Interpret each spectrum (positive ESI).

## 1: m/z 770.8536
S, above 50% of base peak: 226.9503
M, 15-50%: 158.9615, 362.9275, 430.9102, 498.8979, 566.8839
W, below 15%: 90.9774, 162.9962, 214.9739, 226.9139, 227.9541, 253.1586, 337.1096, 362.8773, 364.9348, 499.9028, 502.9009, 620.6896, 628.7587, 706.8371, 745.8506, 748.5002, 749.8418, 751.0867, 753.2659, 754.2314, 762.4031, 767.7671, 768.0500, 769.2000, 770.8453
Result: Likely salt cluster ion: C11H7O18F6Na10+. A better scan would help confirm this. RT 633 s.

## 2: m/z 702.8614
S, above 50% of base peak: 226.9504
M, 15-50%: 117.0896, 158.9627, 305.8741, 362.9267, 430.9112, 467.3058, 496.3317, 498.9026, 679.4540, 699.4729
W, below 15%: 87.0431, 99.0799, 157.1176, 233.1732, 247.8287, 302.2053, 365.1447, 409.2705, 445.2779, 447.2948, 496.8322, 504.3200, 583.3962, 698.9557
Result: Likely salt cluster ion: C10H6O16F6Na9+. A better scan would help confirm this. RT 633 s.

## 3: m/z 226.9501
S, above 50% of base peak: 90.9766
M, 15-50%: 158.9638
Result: Likely salt cluster ion: C3H3O6Na4+. A better scan would help confirm this. RT 634 s.

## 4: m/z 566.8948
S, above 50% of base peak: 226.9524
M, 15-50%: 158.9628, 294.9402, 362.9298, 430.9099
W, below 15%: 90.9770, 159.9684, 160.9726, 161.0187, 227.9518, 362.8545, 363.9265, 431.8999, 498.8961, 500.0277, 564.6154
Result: Reads as inorganic or metal-containing ion. RT 637 s.

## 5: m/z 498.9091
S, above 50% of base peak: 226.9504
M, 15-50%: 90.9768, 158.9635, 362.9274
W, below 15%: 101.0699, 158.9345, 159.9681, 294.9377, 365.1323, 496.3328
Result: Reads as inorganic or metal-containing ion. RT 643 s.

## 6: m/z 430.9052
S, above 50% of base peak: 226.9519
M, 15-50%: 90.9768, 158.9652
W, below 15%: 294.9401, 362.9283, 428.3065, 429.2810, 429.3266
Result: Reads as inorganic or metal-containing ion. RT 643 s.

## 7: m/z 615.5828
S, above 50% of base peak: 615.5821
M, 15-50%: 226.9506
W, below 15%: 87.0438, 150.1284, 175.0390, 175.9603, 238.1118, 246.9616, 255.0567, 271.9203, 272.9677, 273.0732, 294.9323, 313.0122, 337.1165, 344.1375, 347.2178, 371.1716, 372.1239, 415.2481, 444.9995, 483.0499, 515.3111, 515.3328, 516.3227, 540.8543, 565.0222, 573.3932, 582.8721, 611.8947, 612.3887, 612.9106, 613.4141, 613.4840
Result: Tentative composition C38H76N2NaO2+. This ion alone may not settle the call. RT 645 s.

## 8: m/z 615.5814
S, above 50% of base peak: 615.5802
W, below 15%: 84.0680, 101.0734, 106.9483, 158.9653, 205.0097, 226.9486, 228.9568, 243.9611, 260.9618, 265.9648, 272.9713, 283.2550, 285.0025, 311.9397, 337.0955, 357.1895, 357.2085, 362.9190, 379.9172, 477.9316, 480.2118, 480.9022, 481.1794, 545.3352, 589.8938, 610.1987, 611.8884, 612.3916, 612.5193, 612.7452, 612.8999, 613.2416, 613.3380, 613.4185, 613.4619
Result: Tentative composition C38H76N2NaO2+. This ion alone may not settle the call. RT 646 s.

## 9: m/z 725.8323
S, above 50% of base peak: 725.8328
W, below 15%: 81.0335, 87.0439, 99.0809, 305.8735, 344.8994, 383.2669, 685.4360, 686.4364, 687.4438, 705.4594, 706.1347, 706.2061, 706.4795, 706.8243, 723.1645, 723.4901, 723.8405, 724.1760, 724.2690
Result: By mass alone: 99.0809 C6H11O+, 87.0439 C4H7O2+, 81.0335 C5H5O+. RT 647 s.

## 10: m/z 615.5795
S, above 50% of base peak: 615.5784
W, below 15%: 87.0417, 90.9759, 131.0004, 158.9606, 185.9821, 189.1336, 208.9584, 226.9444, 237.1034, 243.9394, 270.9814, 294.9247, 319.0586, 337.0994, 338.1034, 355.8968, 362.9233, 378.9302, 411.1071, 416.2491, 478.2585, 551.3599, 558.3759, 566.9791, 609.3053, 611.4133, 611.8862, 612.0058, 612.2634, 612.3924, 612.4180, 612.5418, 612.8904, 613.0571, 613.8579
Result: Tentative composition C38H76N2NaO2+. This ion alone may not settle the call. RT 648 s.

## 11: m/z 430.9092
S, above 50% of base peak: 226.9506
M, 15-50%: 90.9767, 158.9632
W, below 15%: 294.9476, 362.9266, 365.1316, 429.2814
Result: Reads as inorganic or metal-containing ion. RT 657 s.

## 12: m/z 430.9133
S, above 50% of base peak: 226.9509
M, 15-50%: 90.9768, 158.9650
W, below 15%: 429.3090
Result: Reads as inorganic or metal-containing ion. RT 658 s.

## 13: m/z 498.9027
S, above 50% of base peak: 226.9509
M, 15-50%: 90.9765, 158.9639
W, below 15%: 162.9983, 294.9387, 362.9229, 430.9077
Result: Reads as inorganic or metal-containing ion. RT 659 s.

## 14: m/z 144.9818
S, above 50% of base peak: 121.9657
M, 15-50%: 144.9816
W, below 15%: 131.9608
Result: Reads as inorganic or metal-containing ion. RT 661 s.

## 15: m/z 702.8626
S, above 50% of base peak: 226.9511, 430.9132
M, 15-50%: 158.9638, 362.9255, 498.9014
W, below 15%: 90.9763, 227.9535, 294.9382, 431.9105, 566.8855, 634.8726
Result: Likely salt cluster ion: C10H6O16F6Na9+. RT 662 s.

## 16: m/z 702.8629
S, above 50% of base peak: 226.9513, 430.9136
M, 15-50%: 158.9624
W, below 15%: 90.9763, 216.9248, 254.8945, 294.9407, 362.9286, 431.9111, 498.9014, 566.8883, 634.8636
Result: Likely salt cluster ion: C10H6O16F6Na9+. RT 663 s.

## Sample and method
Source: Homo sapiens
MS platform: maXis
Material: feces
Title: Danone fermentation study
Repository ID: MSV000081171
